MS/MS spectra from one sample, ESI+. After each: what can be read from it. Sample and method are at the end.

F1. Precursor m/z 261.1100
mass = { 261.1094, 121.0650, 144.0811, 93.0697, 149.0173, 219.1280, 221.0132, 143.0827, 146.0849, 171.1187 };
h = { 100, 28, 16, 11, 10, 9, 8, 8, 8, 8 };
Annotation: Ion formula probably C13H18NaO4+. This ion alone may not settle the call. Elutes at 4.0 min.

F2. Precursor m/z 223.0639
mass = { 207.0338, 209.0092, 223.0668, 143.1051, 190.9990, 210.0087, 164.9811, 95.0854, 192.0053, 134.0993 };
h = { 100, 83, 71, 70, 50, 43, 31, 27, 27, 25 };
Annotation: Low-mass fragments fit 95.0854 C7H11+. Elutes at 3.8 min.

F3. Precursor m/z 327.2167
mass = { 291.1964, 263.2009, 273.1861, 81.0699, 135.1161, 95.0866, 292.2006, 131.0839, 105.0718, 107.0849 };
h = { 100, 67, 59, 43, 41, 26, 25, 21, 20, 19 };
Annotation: Likely formula C18H30O5 ([M+H]+, ion C18H31O5+). Elutes at 4.1 min.

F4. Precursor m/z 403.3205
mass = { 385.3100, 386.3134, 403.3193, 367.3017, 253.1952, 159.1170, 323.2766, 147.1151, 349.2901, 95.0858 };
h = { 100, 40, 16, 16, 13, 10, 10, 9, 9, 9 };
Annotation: [M+H-2H2O]+ of C26H46O5; a weak lead is CC(CCC(O)CCO)C1CCC2C3C(O)CC4CC(O)CCC4(C)C3CC(O)C12C or something close to it. Class: Steroids and steroid derivatives. Elutes at 3.8 min.
Fragment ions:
- 403.3193: precursor
- 385.3100: C26H41O2+ (H2O lost)
- 159.1170: C12H15+
- 95.0858: C7H11+

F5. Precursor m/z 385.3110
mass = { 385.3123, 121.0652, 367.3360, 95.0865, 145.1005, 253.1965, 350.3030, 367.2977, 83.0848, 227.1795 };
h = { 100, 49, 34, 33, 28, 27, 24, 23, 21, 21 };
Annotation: Low-mass fragments fit 145.1005 C11H13+. Elutes at 3.8 min.

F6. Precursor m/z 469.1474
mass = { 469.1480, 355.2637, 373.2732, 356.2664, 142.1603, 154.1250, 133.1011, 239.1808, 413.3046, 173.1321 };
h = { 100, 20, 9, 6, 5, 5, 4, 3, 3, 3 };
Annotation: Ion formula probably C23H26NaO9+. This ion alone may not settle the call. Elutes at 3.9 min.

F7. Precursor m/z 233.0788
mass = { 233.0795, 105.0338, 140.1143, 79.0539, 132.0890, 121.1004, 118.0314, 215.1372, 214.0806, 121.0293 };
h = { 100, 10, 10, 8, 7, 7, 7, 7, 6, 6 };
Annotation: Ion formula probably C11H14NaO4+. This scan alone may not settle the call. Elutes at 4.0 min.

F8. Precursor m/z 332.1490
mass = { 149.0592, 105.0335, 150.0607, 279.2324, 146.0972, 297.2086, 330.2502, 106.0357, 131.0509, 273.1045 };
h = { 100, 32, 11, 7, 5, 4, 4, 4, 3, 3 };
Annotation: The ion is C18H22NO5+. This scan alone may not settle the call. Elutes at 3.9 min.
Fragment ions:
- 149.0592: C9H9O2+ (C9H13NO3 lost)
- 105.0335: C7H5O+

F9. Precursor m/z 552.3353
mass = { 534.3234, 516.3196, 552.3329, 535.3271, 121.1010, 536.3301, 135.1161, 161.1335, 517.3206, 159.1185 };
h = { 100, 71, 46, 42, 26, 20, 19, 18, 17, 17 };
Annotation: Ion formula probably C30H50NO6S+. Elutes at 3.9 min.

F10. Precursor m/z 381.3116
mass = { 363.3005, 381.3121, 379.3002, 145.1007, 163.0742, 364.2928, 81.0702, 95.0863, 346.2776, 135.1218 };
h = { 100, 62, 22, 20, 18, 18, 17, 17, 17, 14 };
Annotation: Ion formula probably C22H41N2O3+. Elutes at 3.8 min.
Fragment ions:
- 381.3121: precursor
- 363.3005: C22H39N2O2+ (H2O lost)
- 163.0742: C10H11O2+
- 145.1007: C11H13+
- 95.0863: C7H11+
- 81.0702: C6H9+

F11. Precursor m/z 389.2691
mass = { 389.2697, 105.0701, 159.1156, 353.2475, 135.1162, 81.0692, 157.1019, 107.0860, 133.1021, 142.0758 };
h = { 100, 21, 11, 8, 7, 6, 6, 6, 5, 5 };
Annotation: Ion formula probably C24H37O4+. Elutes at 4.1 min.
Fragment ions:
- 389.2697: precursor
- 353.2475: C24H33O2+ (2 H2O lost)
- 159.1156: C12H15+
- 157.1019: C12H13+
- 135.1162: C10H15+
- 107.0860: C8H11+
- 105.0701: C8H9+
- 81.0692: C6H9+

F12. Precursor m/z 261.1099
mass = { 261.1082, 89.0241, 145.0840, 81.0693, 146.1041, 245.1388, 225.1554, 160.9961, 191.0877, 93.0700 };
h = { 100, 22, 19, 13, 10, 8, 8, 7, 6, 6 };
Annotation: Low-mass fragments fit 93.0700 C7H9+, 81.0693 C6H9+. Elutes at 4.1 min.

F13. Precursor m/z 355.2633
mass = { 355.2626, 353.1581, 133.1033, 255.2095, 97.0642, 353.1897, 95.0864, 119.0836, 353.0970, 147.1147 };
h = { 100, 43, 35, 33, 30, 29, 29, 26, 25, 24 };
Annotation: Ion formula probably C24H35O2+. Elutes at 4.0 min.

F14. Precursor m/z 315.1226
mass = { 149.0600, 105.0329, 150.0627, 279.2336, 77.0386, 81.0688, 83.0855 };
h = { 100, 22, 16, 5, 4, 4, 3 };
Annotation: Tentatively Diethylene glycol dibenzoate, O=C(OCCOCCOC(=O)c1ccccc1)c1ccccc1 (C18H18O5, [M+H]+). This scan alone may not settle the call. Elutes at 4.2 min.
Fragment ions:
- 149.0600: C9H9O2+ (C9H10O3 lost)
- 105.0329: C7H5O+
- 81.0688: C6H9+
- 77.0386: C6H5+
Ranked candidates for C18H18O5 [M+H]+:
- Diethylene glycol dibenzoate, O=C(OCCOCCOC(=O)c1ccccc1)c1ccccc1 (0.56)
- none of these (0.44)

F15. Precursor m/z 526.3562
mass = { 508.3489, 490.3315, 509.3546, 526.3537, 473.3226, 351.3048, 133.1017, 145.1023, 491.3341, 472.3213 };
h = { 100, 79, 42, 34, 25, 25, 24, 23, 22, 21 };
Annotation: Not annotated. Elutes at 3.8 min.

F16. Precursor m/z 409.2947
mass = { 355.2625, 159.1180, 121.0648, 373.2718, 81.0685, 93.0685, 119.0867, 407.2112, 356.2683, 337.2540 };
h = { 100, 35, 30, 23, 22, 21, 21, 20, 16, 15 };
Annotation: [M+H]+ of C24H40O5; a weak lead is Muricholic acid, CC(CCC(=O)O)C1CCC2C3C(O)C(O)C4CC(O)CCC4(C)C3CCC12C or something close to it. Elutes at 3.9 min.

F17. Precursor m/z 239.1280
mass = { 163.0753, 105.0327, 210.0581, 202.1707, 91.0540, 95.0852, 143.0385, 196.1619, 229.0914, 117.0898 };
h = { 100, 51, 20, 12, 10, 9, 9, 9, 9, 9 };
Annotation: Likely formula C13H18O4 ([M+H]+, ion C13H19O4+). Class: Benzene and substituted derivatives. Elutes at 4.1 min.
Fragment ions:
- 163.0753: C10H11O2+ (C3H8O2 lost)
- 105.0327: C7H5O+ (C6H14O3 lost)
- 95.0852: C7H11+ (C6H8O4 lost)
- 91.0540: C7H7+ (C6H12O4 lost)
Ranked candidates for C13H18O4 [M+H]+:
- 1-(2-hydroxypropoxy)propan-2-yl benzoate, CC(O)COCC(C)OC(=O)c1ccccc1 (0.13)
- 1-(1-hydroxypropan-2-yloxy)propan-2-yl benzoate, CC(CO)OCC(C)OC(=O)c1ccccc1 (0.06)
- none of these (0.81)

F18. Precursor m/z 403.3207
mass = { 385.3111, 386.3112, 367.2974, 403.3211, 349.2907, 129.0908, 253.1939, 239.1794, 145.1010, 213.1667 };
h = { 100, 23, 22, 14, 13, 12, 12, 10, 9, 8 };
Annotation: The ion is C26H43O3+. Elutes at 3.8 min.

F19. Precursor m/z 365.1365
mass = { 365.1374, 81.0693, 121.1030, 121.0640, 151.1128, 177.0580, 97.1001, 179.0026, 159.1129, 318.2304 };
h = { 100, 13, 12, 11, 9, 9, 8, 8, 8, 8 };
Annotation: Ion formula probably C20H22NaO5+. This scan alone may not settle the call. Elutes at 3.7 min.

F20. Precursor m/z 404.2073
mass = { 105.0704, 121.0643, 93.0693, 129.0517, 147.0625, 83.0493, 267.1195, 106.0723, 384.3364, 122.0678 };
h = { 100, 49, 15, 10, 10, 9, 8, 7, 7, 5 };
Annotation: Likely formula C22H26O6 ([M+NH4]+, ion C22H30NO6+). Elutes at 4.1 min.
Fragment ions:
- 121.0643: C8H9O+
- 105.0704: C8H9+
- 93.0693: C7H9+
- 83.0493: C5H7O+
Ranked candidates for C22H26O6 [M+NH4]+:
- Cc1ccc(C2OC3COC(c4ccc(C)cc4)OC3C(C(O)CO)O2)cc1 (0.47)
- Cc1ccc(C2OCC(C(O)C(O)C3COC(c4ccc(C)cc4)O3)O2)cc1 (0.09)
- Cc1ccccc1C1OC2COC(c3ccccc3C)OC2C(C(O)CO)O1 (0.04)
- Cc1ccc(C2OCC(C3OC(c4ccc(C)cc4)OC3C(O)CO)O2)cc1 (0.03)
- none of these (0.37)

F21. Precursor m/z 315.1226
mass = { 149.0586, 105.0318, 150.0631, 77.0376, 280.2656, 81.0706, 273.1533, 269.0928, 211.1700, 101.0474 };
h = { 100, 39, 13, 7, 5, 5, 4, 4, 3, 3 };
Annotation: Tentatively Diethylene glycol dibenzoate, O=C(OCCOCCOC(=O)c1ccccc1)c1ccccc1 (C18H18O5, [M+H]+). This scan alone may not settle the call. Elutes at 4.2 min.
Fragment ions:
- 149.0586: C9H9O2+ (C9H10O3 lost)
- 81.0706: C6H9+
- 77.0376: C6H5+
Ranked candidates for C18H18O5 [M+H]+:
- Diethylene glycol dibenzoate, O=C(OCCOCCOC(=O)c1ccccc1)c1ccccc1 (0.56)
- none of these (0.44)

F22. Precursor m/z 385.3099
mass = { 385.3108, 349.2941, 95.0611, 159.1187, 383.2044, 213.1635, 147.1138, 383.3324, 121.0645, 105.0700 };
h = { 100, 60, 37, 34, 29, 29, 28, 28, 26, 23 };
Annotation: Low-mass fragments fit 121.0645 C8H9O+, 105.0700 C8H9+. Elutes at 3.8 min.

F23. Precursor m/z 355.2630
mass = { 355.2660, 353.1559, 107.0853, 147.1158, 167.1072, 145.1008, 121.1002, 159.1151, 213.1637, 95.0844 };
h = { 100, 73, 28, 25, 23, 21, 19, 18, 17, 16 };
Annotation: Low-mass fragments fit 145.1008 C11H13+, 107.0853 C8H11+. Elutes at 4.0 min.

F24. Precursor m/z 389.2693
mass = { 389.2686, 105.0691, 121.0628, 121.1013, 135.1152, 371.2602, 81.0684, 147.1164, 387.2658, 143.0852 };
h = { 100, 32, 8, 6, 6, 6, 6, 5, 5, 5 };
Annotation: Ion formula probably C24H37O4+. Elutes at 4.1 min.

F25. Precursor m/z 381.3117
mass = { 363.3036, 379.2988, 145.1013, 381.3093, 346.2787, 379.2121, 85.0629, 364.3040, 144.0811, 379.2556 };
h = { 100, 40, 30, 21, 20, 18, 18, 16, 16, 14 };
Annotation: Low-mass fragments fit 145.1013 C11H13+. Elutes at 3.8 min.

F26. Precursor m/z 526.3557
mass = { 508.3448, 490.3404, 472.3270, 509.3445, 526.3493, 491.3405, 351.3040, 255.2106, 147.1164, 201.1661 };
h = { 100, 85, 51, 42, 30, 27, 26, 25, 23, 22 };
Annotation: Likely formula C29H51NO5S ([M+H]+, ion C29H52NO5S+). Class: Steroids and steroid derivatives. Elutes at 3.8 min.
Fragment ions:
- 526.3493: precursor
- 508.3448: C29H50NO4S+ (H2O lost)
- 491.3405: C29H49NO3S+•
- 351.3040: C26H39+ (C3H13NO5S lost)
- 255.2106: C19H27+
- 201.1661: C12H25S+
- 147.1164: C11H15+

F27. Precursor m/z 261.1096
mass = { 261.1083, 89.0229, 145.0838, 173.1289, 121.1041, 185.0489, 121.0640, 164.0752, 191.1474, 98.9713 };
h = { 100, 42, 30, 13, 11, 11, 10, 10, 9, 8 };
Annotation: Ion formula probably C13H18NaO4+. Elutes at 4.1 min.

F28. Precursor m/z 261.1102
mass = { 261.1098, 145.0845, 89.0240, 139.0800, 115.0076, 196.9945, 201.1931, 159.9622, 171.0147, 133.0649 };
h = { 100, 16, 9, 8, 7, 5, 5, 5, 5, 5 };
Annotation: Ion formula probably C13H18NaO4+. This ion alone may not settle the call. Elutes at 4.1 min.

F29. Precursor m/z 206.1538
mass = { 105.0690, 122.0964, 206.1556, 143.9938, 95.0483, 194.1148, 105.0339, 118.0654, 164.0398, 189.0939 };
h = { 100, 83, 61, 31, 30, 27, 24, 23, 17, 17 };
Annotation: Low-mass fragments fit 122.0964 C8H12N+. Elutes at 3.7 min.

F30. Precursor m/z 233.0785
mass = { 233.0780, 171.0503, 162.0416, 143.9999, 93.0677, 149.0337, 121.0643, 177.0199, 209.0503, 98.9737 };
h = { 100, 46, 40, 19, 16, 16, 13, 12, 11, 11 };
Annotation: Ion formula probably C11H14NaO4+. This scan alone may not settle the call. Much of the strong signal is not assigned to this ion. Elutes at 4.0 min.

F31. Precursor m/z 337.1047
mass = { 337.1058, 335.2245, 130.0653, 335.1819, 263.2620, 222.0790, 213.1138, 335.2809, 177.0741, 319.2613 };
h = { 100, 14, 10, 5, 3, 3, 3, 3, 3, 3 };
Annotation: The ion is C18H18NaO5+. This ion alone may not settle the call. Elutes at 4.2 min.

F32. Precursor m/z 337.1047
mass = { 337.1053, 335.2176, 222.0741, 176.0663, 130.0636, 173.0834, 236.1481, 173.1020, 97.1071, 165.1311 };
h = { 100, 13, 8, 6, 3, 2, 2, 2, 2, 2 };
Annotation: Ion formula probably C18H18NaO5+. This ion alone may not settle the call. Elutes at 4.2 min.

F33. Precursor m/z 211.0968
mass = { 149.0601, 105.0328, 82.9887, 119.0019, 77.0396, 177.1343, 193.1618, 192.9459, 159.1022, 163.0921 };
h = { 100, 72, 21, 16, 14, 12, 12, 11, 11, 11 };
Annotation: Likely formula C11H14O4 ([M+H]+, ion C11H15O4+). Elutes at 3.9 min.
Fragment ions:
- 149.0601: C9H9O2+ (C2H6O2 lost)
- 105.0328: C7H5O+ (C4H10O3 lost)
Ranked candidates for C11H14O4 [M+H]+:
- 2-(2-Hydroxyethoxy)ethyl benzoate, O=C(OCCOCCO)c1ccccc1 (0.22)
- none of these (0.78)

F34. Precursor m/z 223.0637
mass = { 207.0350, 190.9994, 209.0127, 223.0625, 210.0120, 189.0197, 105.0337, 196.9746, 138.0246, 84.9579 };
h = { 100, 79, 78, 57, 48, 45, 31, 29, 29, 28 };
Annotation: No confident match or formula. Elutes at 3.8 min.

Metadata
Organism or sample type: Homo sapiens
MS platform: maXis
Study design: Longitudinal fecal metabolomics of human infant stool samples collected at about months of age. The design is observational, with sample groups such as delivery mode (C-section or vaginal) and recent antibiotic use.
Run details: treatment: antibiotic use within <1 week; extract: 90% EtOH; clinical group: vaginal birth; material: stool
Project: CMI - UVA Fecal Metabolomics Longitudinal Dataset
Tags: CMI, GNPS, Fecal, Metabolomics
Repository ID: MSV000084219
